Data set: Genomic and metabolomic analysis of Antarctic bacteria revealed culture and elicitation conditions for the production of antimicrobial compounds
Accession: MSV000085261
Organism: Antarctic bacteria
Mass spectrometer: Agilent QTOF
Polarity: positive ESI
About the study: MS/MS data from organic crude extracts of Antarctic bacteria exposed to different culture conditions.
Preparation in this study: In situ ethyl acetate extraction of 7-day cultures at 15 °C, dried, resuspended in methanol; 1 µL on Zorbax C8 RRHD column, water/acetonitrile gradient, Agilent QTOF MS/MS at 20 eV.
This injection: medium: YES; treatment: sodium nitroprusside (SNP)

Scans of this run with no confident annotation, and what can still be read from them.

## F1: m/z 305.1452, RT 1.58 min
53.0365  52%, 55.0524  64%, 64.0167  41%, 67.0536  27% = C5H7+, 68.9961  53%,
77.0377  92% = C6H5+, 79.0541  25% = C6H7+, 82.0615  25% = C3H9NNa+, 91.0529  24%, 94.0654  67% = C6H8N+,
118.0612  29% = C6H9NNa+, 121.0728  29% = C5H10N2Na+, 122.0543  44%, 122.0674  27%, 136.0220  33%,
140.0526  100%, 141.0424  32% = C7H6N2Na+, 149.0235  22% = C8H5O3+, 152.0573  40%, 167.0592  42% = C11H7N2+,
178.0318  20%, 206.0851  23%, 217.0739  41%, 218.0788  31%, 219.0917  38%,
230.0994  24%, 274.0952  25%, 303.0807  28%
Call: Ion formula probably C14H22N2NaO4+. Another ion of the same compound would help confirm this. (p = 0.61)

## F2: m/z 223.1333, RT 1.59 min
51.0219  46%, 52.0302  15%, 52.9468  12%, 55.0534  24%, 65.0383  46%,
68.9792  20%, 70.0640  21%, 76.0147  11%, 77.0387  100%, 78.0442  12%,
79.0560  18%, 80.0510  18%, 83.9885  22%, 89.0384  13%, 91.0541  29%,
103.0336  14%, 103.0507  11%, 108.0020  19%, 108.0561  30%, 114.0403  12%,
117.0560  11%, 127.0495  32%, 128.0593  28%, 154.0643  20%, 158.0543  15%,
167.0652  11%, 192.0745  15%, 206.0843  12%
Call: Small ions: 91.0541 C7H7+, 89.0384 C7H5+, 77.0387 C6H5+, 55.0534 C4H7+. Often a marker: 91.0541 (benzyl or tropylium); isomers are possible. No formula scored well. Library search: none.

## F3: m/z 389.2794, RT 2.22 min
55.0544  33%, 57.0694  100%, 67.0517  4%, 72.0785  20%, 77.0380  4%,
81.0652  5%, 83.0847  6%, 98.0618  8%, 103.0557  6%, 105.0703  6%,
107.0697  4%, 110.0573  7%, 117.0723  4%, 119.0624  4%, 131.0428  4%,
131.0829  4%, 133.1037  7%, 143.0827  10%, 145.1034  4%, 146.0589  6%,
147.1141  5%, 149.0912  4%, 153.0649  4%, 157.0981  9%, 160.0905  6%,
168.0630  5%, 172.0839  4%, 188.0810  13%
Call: Small ions: 105.0703 C8H9+, 83.0847 C6H11+, 57.0694 C4H9+, 55.0544 C4H7+. No formula scored well. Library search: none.

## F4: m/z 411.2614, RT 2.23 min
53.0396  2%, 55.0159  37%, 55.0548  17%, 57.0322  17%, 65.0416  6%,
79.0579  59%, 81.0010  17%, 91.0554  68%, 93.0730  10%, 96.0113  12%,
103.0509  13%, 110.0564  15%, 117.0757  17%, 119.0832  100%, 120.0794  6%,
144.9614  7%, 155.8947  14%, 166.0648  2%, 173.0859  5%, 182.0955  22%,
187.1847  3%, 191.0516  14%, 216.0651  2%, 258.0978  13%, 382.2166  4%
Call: Small ions: 57.0322 C3H5O+, 55.0548 C4H7+. No formula scored well. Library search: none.

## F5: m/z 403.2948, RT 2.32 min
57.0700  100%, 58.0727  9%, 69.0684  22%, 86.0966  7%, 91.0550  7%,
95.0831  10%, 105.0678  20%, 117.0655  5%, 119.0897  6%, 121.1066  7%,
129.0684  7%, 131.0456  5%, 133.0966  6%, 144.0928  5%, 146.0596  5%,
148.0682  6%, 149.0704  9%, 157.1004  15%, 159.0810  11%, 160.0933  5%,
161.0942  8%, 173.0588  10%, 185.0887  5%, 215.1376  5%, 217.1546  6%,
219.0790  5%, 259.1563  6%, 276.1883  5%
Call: Small ions: 86.0966 C5H12N+, 69.0684 C5H9+, 57.0700 C4H9+. No formula scored well. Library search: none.
